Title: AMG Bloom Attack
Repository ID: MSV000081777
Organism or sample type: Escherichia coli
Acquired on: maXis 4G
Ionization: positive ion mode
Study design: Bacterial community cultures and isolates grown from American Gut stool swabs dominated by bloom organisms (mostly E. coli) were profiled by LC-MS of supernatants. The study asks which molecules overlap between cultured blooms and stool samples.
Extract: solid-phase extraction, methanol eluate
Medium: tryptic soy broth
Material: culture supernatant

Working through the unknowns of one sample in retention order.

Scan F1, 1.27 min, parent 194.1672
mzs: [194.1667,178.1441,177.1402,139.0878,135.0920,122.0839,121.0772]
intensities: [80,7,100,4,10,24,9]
ann: ["C11H20N3+ (precursor)",null,"C11H17N2+ (NH3 lost)",null,"C8H11N2+ (C3H9N lost)",null,"C7H9N2+ (C4H11N lost)"]
Annotation: C11H20N3+; most likely C11H19N3 as [M+H]+. No structure assigned. Class: Diazines.

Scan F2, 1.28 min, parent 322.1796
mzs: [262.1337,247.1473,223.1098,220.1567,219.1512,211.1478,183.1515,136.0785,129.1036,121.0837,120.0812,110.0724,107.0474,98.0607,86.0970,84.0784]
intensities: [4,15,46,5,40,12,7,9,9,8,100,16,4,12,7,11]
ann: [null,"C14H19N2O2+ (C2H5NO2 lost)","C11H15N2O3+ (C5H9NO lost)",null,"C13H19N2O+",null,"C10H19N2O+",null,"C6H13N2O+",null,"C8H10N+","C5H8N3+",null,"C5H8NO+","C5H12N+",null]
Annotation: [M+H]+ of C16H23N3O4; a weak lead is Val-Phe-Gly, CC(C)C(N)C(=O)NC(Cc1ccccc1)C(=O)NCC(=O)O or something close to it. This scan alone may not settle the call.
Candidates for C16H23N3O4 [M+H]+, with the chance of each: 63% Val-Phe-Gly, CC(C)C(N)C(=O)NC(Cc1ccccc1)C(=O)NCC(=O)O | 37% none of these

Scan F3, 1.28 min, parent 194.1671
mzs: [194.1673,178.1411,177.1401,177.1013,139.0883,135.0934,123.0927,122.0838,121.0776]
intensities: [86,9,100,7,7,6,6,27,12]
ann: ["C11H20N3+ (precursor)",null,"C11H17N2+ (NH3 lost)",null,null,"C8H11N2+ (C3H9N lost)","C7H11N2+ (C4H9N lost)",null,"C7H9N2+ (C4H11N lost)"]
Annotation: C11H20N3+; most likely C11H19N3 as [M+H]+. No structure assigned. Class: Diazines.

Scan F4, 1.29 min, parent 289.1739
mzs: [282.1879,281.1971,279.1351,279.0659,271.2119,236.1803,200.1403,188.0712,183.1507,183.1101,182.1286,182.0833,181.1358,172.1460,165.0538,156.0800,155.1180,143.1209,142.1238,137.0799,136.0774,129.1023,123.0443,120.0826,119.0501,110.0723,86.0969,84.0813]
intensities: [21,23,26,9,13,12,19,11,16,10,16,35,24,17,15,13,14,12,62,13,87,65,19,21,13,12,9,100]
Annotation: By mass alone: 86.0969 C5H12N+, 84.0813 C5H10N+. Commonly read as 84.0813 (lysine or pipecolate immonium), though other structures fit. No confident formula. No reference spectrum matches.

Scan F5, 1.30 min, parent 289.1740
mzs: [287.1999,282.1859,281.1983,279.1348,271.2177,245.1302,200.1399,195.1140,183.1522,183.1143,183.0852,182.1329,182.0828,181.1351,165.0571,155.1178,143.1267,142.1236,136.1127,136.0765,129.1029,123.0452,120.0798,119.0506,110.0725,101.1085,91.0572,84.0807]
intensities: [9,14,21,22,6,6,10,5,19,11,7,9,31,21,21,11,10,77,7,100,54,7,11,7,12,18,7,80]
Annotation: By mass alone: 101.1085 C5H13N2+, 84.0807 C5H10N+. Commonly read as 84.0807 (lysine or pipecolate immonium), though other structures fit. Ranked ion formulas (unconfirmed): C13H25N2O5+ (65% of fragment height). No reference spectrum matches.

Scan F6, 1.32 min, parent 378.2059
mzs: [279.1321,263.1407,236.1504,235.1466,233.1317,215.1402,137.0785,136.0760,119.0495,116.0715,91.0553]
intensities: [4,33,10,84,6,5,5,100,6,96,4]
ann: [null,"C14H19N2O3+",null,"C13H19N2O2+",null,"C10H19N2O3+",null,"C8H10NO+","C8H7O+","C5H10NO2+","C7H7+"]
Annotation: [M+H]+ of C19H27N3O5; probably Tyr-Val-Pro, CC(C)C(NC(=O)C(N)Cc1ccc(O)cc1)C(=O)N1CCCC1C(=O)O or a near isomer. Class: Carboxylic acids and derivatives.
Candidates for C19H27N3O5 [M+H]+, with the chance of each: 70% Tyr-Val-Pro, CC(C)C(NC(=O)C(N)Cc1ccc(O)cc1)C(=O)N1CCCC1C(=O)O | 12% Val-Tyr-Pro, CC(C)C(N)C(=O)NC(Cc1ccc(O)cc1)C(=O)N1CCCC1C(=O)O | 18% none of these

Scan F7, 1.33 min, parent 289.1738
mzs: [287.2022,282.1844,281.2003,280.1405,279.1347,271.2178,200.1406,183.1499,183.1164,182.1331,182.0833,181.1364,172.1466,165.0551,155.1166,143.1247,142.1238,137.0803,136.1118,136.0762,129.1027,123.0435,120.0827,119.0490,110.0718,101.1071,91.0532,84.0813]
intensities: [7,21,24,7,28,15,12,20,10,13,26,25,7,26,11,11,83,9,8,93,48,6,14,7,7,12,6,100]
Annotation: By mass alone: 101.1071 C5H13N2+, 84.0813 C5H10N+. Commonly read as 84.0813 (lysine or pipecolate immonium), though other structures fit. No confident formula. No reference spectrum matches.

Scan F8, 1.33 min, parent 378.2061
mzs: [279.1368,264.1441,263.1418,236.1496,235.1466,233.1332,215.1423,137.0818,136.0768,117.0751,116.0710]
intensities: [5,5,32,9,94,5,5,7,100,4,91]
ann: ["C14H19N2O4+ (C5H9NO lost)",null,"C14H19N2O3+",null,"C13H19N2O2+","C18H17+",null,null,"C8H10NO+",null,"C5H10NO2+"]
Annotation: [M+H]+ of C19H27N3O5; probably Tyr-Val-Pro, CC(C)C(NC(=O)C(N)Cc1ccc(O)cc1)C(=O)N1CCCC1C(=O)O or a near isomer. Class: Carboxylic acids and derivatives.
Candidates for C19H27N3O5 [M+H]+, with the chance of each: 70% Tyr-Val-Pro, CC(C)C(NC(=O)C(N)Cc1ccc(O)cc1)C(=O)N1CCCC1C(=O)O | 12% Val-Tyr-Pro, CC(C)C(N)C(=O)NC(Cc1ccc(O)cc1)C(=O)N1CCCC1C(=O)O | 18% none of these

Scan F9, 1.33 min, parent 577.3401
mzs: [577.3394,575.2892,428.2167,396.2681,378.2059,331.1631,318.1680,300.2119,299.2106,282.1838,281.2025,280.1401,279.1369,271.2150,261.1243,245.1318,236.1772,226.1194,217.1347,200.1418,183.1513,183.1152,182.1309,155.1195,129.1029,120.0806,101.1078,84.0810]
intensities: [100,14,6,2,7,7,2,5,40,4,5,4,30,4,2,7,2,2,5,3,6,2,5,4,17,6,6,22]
ann: ["C28H45N6O7+ (precursor)",null,null,"C24H34N3O2+","C19H28N3O5+","C13H23N4O6+","C13H24N3O6+",null,null,null,"C19H25N2+",null,null,"C13H27N4O2+","C14H17N2O3+",null,"C13H22N3O+","C10H16N3O3+","C13H17N2O+",null,"C10H19N2O+","C9H15N2O2+",null,"C8H15N2O+","C6H13N2O+","C8H10N+","C5H13N2+","C5H10N+"]
Annotation: C28H45N6O7+; most likely C28H44N6O7 as [M+H]+. No structure assigned.

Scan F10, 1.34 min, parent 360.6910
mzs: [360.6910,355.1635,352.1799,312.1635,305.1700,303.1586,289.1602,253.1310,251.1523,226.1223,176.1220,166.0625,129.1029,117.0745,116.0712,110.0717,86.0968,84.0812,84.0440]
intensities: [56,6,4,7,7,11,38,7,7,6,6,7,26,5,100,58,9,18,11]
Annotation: By mass alone: 116.0712 C5H10NO2+, 86.0968 C5H12N+, 84.0812 C5H10N+. Commonly read as 84.0812 (lysine or pipecolate immonium), though other structures fit. No confident formula. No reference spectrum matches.

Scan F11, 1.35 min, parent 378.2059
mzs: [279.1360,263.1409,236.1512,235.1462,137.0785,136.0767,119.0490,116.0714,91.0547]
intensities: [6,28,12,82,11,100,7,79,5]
ann: ["C14H19N2O4+ (C5H9NO lost)","C14H19N2O3+",null,"C13H19N2O2+",null,"C8H10NO+","C8H7O+","C5H10NO2+","C7H7+"]
Annotation: [M+H]+ of C19H27N3O5; a weak lead is Tyr-Val-Pro, CC(C)C(NC(=O)C(N)Cc1ccc(O)cc1)C(=O)N1CCCC1C(=O)O or something close to it.
Candidates for C19H27N3O5 [M+H]+, with the chance of each: 27% Val-Tyr-Pro, CC(C)C(N)C(=O)NC(Cc1ccc(O)cc1)C(=O)N1CCCC1C(=O)O | 20% Tyr-Val-Pro, CC(C)C(NC(=O)C(N)Cc1ccc(O)cc1)C(=O)N1CCCC1C(=O)O | 53% none of these

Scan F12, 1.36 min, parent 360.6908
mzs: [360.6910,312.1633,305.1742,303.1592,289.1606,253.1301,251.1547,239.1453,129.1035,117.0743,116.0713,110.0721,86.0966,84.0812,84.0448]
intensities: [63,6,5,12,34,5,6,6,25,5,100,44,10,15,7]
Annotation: By mass alone: 116.0713 C5H10NO2+, 86.0966 C5H12N+, 84.0812 C5H10N+. No confident formula. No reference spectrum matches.

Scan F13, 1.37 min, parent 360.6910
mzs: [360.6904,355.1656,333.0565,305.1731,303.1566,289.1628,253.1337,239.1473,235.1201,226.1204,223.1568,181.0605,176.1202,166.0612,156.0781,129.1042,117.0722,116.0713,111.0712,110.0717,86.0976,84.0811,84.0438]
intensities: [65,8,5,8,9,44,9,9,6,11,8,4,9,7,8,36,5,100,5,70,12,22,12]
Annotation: By mass alone: 129.1042 C6H13N2O+, 116.0713 C5H10NO2+, 86.0976 C5H12N+, 84.0811 C5H10N+. Commonly read as 84.0811 (lysine or pipecolate immonium), though other structures fit. No confident formula. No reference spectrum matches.

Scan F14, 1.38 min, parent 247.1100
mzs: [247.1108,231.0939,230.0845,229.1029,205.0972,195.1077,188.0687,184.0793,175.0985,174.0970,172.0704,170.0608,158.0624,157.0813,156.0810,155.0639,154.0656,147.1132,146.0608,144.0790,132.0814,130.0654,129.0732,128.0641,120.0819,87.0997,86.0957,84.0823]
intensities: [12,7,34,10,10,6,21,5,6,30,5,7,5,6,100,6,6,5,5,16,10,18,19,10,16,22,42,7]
ann: ["C13H15N2O3+ (precursor)",null,"C13H12NO3+ (NH3 lost)",null,"C11H13N2O2+ (C2H2O lost)",null,null,null,null,null,null,"C11H8NO+ (C2H7NO2 lost)","C10H8NO+ (C3H7NO2 lost)",null,"C11H10N+ (C2H5NO3 lost)",null,"C11H8N+ (C2H7NO3 lost)",null,"C9H8NO+",null,"C9H10N+","C9H8N+",null,null,"C8H10N+",null,null,"C5H10N+"]
Annotation: C13H15N2O3+; most likely C13H14N2O3 as [M+H]+. No structure assigned.
Candidates for C13H14N2O3 [M+H]+, with the chance of each: 43% O=C(O)C1Cc2c([nH]c3ccccc23)C(CO)N1 | 4% 2-amino-5-(1H-indol-3-yl)-4-oxopentanoic acid, NC(CC(=O)Cc1c[nH]c2ccccc12)C(=O)O | 53% none of these

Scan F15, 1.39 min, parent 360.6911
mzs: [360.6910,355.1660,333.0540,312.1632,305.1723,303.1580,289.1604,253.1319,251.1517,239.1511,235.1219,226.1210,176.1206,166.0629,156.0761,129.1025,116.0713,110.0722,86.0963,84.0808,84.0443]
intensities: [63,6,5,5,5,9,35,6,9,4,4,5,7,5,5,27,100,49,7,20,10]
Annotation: By mass alone: 116.0713 C5H10NO2+, 86.0963 C5H12N+, 84.0808 C5H10N+. Commonly read as 84.0808 (lysine or pipecolate immonium), though other structures fit. No confident formula. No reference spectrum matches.

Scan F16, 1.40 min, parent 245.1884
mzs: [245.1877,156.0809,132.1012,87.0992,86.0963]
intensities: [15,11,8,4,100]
ann: ["C12H25N2O3+ (precursor)",null,"C6H14NO2+",null,"C5H12N+"]
Annotation: [M+H]+ of C12H24N2O3; probably Leucylleucine, CC(C)CC(N)C(=O)NC(CC(C)C)C(=O)O or a near isomer. Class: Carboxylic acids and derivatives.

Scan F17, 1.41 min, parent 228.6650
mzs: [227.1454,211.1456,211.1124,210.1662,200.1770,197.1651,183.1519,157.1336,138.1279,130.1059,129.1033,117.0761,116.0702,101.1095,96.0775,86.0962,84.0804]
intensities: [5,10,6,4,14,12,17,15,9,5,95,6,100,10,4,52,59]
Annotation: No confident formula. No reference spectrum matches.

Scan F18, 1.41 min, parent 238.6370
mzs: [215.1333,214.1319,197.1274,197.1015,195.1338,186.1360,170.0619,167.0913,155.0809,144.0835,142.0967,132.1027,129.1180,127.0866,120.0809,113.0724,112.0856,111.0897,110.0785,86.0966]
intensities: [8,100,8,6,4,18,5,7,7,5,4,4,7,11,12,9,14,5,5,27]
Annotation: No confident formula. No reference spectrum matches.

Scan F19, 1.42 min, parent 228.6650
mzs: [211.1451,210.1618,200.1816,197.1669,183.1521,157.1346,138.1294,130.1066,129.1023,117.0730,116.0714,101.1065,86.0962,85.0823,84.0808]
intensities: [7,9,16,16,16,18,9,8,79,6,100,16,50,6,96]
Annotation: No confident formula. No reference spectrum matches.
